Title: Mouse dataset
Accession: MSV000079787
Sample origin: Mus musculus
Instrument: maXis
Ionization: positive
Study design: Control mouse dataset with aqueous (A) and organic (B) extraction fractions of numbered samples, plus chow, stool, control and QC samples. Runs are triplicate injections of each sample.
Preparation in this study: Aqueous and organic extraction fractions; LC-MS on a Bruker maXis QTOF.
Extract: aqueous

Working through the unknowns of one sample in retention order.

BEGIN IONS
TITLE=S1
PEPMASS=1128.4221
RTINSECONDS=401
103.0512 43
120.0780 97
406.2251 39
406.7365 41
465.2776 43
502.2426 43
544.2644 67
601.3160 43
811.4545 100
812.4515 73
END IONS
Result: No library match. No formula scored well.

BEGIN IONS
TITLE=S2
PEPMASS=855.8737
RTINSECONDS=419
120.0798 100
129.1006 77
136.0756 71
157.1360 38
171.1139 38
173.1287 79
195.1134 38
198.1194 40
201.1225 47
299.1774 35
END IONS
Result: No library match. No formula scored well. Small ions: 136.0756 C8H10NO+.

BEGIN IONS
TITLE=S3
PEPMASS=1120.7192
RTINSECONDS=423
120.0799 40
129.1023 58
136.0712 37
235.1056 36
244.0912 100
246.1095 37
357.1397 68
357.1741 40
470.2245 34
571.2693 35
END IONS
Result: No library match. No formula scored well.

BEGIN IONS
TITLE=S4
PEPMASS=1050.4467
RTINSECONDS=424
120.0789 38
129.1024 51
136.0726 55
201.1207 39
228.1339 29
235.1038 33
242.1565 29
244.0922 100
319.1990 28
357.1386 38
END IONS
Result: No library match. No formula scored well.

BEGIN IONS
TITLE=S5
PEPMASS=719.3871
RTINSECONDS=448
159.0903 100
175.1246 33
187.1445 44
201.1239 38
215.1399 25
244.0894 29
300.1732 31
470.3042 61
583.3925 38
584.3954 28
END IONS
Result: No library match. No formula scored well. Small ions: 159.0903 C10H11N2+.

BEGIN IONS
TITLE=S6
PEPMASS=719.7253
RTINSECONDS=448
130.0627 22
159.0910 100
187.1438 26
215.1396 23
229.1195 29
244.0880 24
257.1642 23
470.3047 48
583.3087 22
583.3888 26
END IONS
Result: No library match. No formula scored well. Small ions: 159.0910 C10H11N2+.

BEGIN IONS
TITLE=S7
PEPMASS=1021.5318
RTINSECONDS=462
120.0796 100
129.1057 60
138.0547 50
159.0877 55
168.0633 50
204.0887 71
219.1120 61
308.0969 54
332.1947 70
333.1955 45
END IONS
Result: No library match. No formula scored well. Small ions: 138.0547 C7H8NO2+.

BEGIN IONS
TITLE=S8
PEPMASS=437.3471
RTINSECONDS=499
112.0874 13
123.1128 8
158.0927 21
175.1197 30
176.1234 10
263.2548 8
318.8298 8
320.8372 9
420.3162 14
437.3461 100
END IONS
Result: Composition C24H45N4O3+; not identified further. A better scan would help confirm this.

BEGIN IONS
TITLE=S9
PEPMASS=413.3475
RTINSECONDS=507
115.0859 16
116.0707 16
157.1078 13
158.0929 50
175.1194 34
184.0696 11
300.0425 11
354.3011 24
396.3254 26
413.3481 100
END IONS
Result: Likely C16:0 N-Acyl Arginine, CCCCCCCCCCCCCCCC(=O)NC(CCCN=C(N)N)C(=O)O or a close isomer (C22H44N4O3, [M+H]+).

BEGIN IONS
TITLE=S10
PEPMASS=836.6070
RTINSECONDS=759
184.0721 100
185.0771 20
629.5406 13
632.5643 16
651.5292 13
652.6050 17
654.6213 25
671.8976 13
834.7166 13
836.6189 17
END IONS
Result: Best ion formula, uncertain: C48H85NO8P+. What was isolated is the M+2 isotope of that ion. (p = 0.53)

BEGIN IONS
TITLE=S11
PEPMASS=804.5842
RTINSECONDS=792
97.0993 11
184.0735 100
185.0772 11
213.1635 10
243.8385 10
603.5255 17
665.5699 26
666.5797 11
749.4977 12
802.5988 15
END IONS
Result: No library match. No formula scored well.

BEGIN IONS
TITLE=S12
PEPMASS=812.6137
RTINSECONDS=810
173.9380 4
184.0732 100 C5H15NO4P+
186.0736 6
216.9166 4
287.2878 4
446.7457 4
669.5929 6 C41H82O4P+
751.5704 4
810.5950 8
812.6025 4 C46H87NO8P+ (precursor)
END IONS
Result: Probably PC 38:3, C46H86NO8P, as [M+H]+. (p = 0.90)

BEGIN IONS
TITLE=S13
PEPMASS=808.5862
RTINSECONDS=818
146.9806 23
184.0729 100 C5H15NO4P+
185.0773 14
187.1053 12
384.9490 10
625.5250 11
667.6014 20 C45H79O3+
669.6295 19
750.5013 21 C42H73NO8P+
808.5975 24
END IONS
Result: Best ion formula, uncertain: C46H83NO8P+. (p = 0.56)
